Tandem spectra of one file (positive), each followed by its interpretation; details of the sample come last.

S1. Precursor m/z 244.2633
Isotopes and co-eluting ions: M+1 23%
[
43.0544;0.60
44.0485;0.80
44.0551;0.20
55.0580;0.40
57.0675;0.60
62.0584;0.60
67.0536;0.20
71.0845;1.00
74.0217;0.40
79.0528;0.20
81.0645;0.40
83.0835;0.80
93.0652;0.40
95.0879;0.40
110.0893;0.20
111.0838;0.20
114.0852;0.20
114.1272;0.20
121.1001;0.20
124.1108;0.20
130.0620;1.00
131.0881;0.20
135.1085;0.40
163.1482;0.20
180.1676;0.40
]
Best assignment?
Tentative composition C15H34NO+. Some main peaks are unassigned, so the spectrum may be mixed. Eluted at 2.1 min.

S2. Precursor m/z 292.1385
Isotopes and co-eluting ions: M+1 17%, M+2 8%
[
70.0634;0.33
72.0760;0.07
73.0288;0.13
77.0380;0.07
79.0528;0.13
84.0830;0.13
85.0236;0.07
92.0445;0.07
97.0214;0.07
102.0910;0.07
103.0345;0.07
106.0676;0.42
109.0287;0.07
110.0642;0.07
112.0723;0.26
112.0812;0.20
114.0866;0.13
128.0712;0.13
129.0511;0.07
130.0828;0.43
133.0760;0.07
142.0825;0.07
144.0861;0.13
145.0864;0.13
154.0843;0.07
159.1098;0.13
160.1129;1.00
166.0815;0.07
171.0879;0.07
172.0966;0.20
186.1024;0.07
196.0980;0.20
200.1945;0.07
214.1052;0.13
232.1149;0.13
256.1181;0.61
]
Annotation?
Fragments: 256.1181 C12H18NO5+, 196.0980 C10H14NO3+, 172.0966 C8H14NO3+, 160.1129 C11H14N+. Tentative composition C12H22NO7+. Eluted at 2.1 min.

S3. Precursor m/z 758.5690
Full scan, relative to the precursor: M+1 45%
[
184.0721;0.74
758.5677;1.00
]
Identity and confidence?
Tentative composition C42H81NO8P+. Class: Glycerophospholipids. Eluted at 2.1 min.

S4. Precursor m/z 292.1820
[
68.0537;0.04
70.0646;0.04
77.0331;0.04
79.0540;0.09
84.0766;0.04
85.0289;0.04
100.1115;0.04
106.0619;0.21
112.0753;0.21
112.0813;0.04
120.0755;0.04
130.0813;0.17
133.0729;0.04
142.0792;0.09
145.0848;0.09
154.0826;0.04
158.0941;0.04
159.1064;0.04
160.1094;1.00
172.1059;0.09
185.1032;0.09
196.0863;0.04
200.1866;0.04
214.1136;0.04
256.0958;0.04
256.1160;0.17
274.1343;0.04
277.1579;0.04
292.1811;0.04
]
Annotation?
Ion formula C19H22N3+; adduct and structure open. A better scan would help confirm this. Some main peaks are unassigned, so the spectrum may be mixed. Eluted at 2.1 min.

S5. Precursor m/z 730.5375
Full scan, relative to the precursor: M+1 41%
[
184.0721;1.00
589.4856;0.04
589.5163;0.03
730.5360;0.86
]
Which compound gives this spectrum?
Ion C40H77NO8P+, likely [M+H]+ of C40H76NO8P; structure open. Class: Glycerophospholipids. Eluted at 2.1 min.

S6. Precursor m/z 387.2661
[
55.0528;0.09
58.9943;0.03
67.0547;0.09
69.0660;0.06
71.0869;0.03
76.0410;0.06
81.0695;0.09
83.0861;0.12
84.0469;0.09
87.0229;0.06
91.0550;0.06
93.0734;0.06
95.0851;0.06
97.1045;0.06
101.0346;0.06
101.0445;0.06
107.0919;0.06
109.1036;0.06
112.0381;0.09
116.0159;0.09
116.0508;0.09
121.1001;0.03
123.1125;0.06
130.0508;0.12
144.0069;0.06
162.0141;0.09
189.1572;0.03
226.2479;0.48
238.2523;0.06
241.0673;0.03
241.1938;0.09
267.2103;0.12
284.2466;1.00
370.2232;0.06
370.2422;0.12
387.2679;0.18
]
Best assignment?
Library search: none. Formula: undetermined. Fragments with one fitting formula: 95.0851 C7H11+, 91.0550 C7H7+, 83.0861 C6H11+, 81.0695 C6H9+, 67.0547 C5H7+. Eluted at 2.1 min.

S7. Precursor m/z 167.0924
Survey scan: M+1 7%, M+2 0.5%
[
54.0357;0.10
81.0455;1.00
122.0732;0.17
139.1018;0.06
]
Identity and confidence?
Tentatively 4-amino-5-formamidomethyl-2-methylpyrimidine, Cc1ncc(CNC=O)c(N)n1 (C7H10N4O, [M+H]+). Class: Diazines. Eluted at 2.1 min.
Chance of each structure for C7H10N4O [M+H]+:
4-amino-5-formamidomethyl-2-methylpyrimidine, Cc1ncc(CNC=O)c(N)n1 0.66
other 0.34

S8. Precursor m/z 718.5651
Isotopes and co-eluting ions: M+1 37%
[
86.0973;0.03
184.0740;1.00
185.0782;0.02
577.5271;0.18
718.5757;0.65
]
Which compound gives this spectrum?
Probably PC O-32:2, C40H78NO7P, as [M+H]+. What was isolated is the M+2 isotope of that ion. Eluted at 2.1 min.

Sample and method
Species: Homo sapiens
MS platform: ABI Sciex 6600 TripleTOF
Study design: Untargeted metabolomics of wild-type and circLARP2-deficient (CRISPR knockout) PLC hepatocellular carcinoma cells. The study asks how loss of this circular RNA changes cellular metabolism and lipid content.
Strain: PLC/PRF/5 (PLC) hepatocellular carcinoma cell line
Genotype: circLARP2 knockout
Material: Cultured cells
Sample: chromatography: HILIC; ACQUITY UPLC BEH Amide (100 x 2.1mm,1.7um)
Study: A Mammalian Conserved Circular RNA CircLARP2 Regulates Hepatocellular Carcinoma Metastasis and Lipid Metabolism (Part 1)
